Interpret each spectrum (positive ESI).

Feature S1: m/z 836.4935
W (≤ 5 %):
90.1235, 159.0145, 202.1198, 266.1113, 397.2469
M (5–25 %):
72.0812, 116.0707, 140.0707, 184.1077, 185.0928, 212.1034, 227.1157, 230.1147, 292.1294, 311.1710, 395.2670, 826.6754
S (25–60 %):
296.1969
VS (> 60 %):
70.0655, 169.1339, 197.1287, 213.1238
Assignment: Small ions: 169.1339 C9H17N2O+, 140.0707 C7H10NO2+, 116.0707 C5H10NO2+, 72.0812 C4H10N+, 70.0655 C4H8N+. RT 4.4 min.

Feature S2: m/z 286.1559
W (≤ 5 %):
217.1338 [C13H17N2O+ (loss of C3H3NO)]
M (5–25 %):
70.0655 [C4H8N+], 98.0601 [C5H8NO+ (loss of C11H12N2O)]
S (25–60 %):
120.0809 [C8H10N+ (loss of C8H10N2O2)]
VS (> 60 %):
245.1288 [C14H17N2O2+ (loss of C2H3N)]
Assignment: Best ion formula, uncertain: C16H20N3O2+. Confidence 0.79. RT 5.1 min.

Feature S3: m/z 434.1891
W (≤ 5 %):
56.0251, 66.0883, 84.0813 [C5H10N+], 88.0591, 97.0363, 112.1120 [C7H14N+], 248.3033, 269.9487
M (5–25 %):
70.0658 [C4H8N+], 72.0811 [C4H10N+], 112.0401 [C5H6NO2+], 127.0872 [C6H11N2O+], 201.0699, 235.0579, 323.1588, 416.1814
S (25–60 %):
169.0974 [C8H13N2O2+]
VS (> 60 %):
434.1899 [precursor]
Assignment: Best ion formula, uncertain: C17H32N5O4S2+. Confidence 0.64. RT 0.9 min.

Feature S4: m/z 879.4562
W (≤ 5 %):
84.0811, 114.0549 [C5H8NO2+], 184.0767 [C12H10NO+], 233.9561, 240.1698, 454.0035
M (5–25 %):
86.0603 [C4H8NO+], 86.0968 [C5H12N+], 155.0822 [C7H11N2O2+], 171.0764 [C7H11N2O3+], 183.1494 [C10H19N2O+], 238.1202, 244.1299, 256.1282, 268.1292 [C12H18N3O4+], 357.1769, 409.9647, 454.2306, 511.2525
S (25–60 %):
127.0868 [C6H11N2O+], 187.1082 [C8H15N2O3+]
VS (> 60 %):
70.0655 [C4H8N+]
Assignment: Best ion formula, uncertain: C39H63N10O13+. Confidence 0.66. RT 0.7 min.

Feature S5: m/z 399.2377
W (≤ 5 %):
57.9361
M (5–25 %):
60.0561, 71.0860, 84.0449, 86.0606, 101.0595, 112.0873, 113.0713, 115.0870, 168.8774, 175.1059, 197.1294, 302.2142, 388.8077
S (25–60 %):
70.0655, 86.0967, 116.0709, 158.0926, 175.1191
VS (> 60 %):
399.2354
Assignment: Small ions: 158.0926 C6H12N3O2+, 116.0709 C5H10NO2+, 115.0870 C5H11N2O+, 113.0713 C5H9N2O+, 112.0873 C5H10N3+, 101.0595 C5H9O2+, 86.0967 C5H12N+, 86.0606 C4H8NO+, 84.0449 C4H6NO+, 71.0860 C5H11+, 70.0655 C4H8N+. RT 1.4 min.

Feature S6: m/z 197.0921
W (≤ 5 %):
69.0703 [C5H9+ (loss of C4H4N2O3)], 86.0601, 98.0601 [C5H8NO+ (loss of C4H5NO2)], 129.0660 [C5H9N2O2+ (loss of C4H4O)], 141.1028, 141.1386, 150.9509, 152.1071, 154.0739, 155.0930, 155.9749, 180.1023
M (5–25 %):
72.0812 [C4H10N+ (loss of C5H3NO3)], 84.0446 [C4H6NO+ (loss of C5H7NO2)], 86.0967, 100.0758 [C5H10NO+ (loss of C4H3NO2)], 113.9640, 124.1120, 141.0662 [C6H9N2O2+ (loss of C3H4O)], 169.1337
S (25–60 %):
70.0655 [C4H8N+ (loss of C5H5NO3)]
VS (> 60 %):
197.0923 [precursor]
Assignment: Best ion formula, uncertain: C9H13N2O3+. Confidence 0.89. RT 2.0 min.

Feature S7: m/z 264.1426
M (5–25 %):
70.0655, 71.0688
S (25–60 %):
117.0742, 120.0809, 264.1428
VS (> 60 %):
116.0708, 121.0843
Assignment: Small ions: 120.0809 C8H10N+, 116.0708 C5H10NO2+, 70.0655 C4H8N+. RT 2.9 min.

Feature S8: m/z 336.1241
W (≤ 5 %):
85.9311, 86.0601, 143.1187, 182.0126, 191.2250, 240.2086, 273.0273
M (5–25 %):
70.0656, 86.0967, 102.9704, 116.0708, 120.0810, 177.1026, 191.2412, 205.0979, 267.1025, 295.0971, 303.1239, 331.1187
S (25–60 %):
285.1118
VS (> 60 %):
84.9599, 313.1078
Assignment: Reads as calcium adduct ion (CaC14H22N3O4+). Confidence 0.66. RT 4.5 min.

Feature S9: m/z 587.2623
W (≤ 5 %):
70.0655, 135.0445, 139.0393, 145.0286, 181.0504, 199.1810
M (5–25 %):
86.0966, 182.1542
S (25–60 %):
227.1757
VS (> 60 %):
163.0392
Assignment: Small ions: 86.0966 C5H12N+. RT 6.3 min.

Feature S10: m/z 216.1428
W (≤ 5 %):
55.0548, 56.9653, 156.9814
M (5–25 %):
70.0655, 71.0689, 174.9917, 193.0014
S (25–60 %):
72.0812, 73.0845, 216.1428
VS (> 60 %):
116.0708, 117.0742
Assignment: Likely Valylproline, CC(C)C(N)C(=O)N1CCCC1C(=O)O or a close isomer (C10H18N2O3, [M+H]+). The selected precursor is its M+1 isotope peak. Confidence 0.71. RT 0.9 min.

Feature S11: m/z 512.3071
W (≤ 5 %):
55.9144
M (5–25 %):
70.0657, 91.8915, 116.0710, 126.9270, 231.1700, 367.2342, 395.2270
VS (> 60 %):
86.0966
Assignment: Ranked ion formulas (unconfirmed): C23H46NO11+ (score 0.81, explains 69%). Assuming C23H46NO11+: main product ions: 395.2270 C18H35O9+, 367.2342 C17H35O8+. RT 6.0 min.

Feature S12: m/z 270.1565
W (≤ 5 %):
60.0561, 110.0715, 116.0707 [C5H10NO2+ (loss of C6H10N4O)], 165.1024, 182.1654, 183.1138, 193.0974, 210.1597, 229.1550, 252.1456, 253.1313
M (5–25 %):
70.0655 [C4H8N+], 86.0966 [C5H12N+ (loss of C6H8N4O3)], 98.0601 [C5H8NO+ (loss of C6H12N4O2)], 127.0867 [C6H11N2O+ (loss of C5H9N3O2)], 155.0817 [C7H11N2O2+ (loss of C4H9N3O)], 210.1240 [C10H16N3O2+ (loss of CH4N2O)], 253.1662
S (25–60 %):
183.1494 [C10H19N2O+ (loss of CHN3O2)], 211.1085 [C10H15N2O3+ (loss of CH5N3)]
VS (> 60 %):
211.1442, 270.1572 [precursor]
Assignment: C11H20N5O3+; most likely C11H19N5O3 as [M+H]+. No structure assigned. Confidence 0.95. RT 0.6 min.
Chance of each structure for C11H19N5O3 [M+H]+: 0.17 N=C(N)NCCCC1NC(=O)C2CC(O)CN2C1=O (in silico) | 0.83 other

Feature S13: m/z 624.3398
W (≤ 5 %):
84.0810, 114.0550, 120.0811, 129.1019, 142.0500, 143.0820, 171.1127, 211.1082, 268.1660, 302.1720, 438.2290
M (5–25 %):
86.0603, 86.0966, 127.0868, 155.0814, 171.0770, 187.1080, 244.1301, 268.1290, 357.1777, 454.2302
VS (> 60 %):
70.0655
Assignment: Small ions: 171.0770 C7H11N2O3+, 155.0814 C7H11N2O2+, 127.0868 C6H11N2O+, 86.0966 C5H12N+, 86.0603 C4H8NO+, 70.0655 C4H8N+. Ranked ion formulas (unconfirmed): C33H46N5O7+ (score 0.10, explains 100%). RT 0.7 min.

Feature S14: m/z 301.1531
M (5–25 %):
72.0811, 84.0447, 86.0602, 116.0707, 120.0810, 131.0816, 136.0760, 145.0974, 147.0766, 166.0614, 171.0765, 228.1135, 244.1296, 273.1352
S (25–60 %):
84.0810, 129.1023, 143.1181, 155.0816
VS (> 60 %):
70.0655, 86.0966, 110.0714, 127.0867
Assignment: Small ions: 171.0765 C7H11N2O3+, 155.0816 C7H11N2O2+, 147.0766 C5H11N2O3+, 145.0974 C6H13N2O2+, 143.1181 C7H15N2O+, 136.0760 C8H10NO+, 131.0816 C5H11N2O2+, 129.1023 C6H13N2O+, 127.0867 C6H11N2O+, 120.0810 C8H10N+, 116.0707 C5H10NO2+, 110.0714 C5H8N3+, 86.0966 C5H12N+, 86.0602 C4H8NO+, 84.0810 C5H10N+, 84.0447 C4H6NO+, 72.0811 C4H10N+, 70.0655 C4H8N+. RT 0.6 min.

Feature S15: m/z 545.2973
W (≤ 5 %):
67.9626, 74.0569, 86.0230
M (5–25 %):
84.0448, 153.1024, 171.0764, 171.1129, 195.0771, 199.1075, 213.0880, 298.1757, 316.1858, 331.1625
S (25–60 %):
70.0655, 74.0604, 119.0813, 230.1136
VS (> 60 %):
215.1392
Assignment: Small ions: 171.1129 C8H15N2O2+, 171.0764 C7H11N2O3+, 153.1024 C8H13N2O+, 119.0813 C4H11N2O2+, 84.0448 C4H6NO+, 74.0604 C3H8NO+, 70.0655 C4H8N+. RT 1.3 min.

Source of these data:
Species: Bacteroides cellulosilyticus
Acquired on: Q Exactive
Study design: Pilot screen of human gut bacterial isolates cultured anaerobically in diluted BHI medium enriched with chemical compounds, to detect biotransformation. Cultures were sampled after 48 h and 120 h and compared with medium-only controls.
Extract: methanol-water (1:1)
Medium: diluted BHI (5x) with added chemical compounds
Setting: anaerobic culture
Method: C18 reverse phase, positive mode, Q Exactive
Time: 120 h
Project: Human Gut Bacteria Biotransformation test on BHI5x
Tags: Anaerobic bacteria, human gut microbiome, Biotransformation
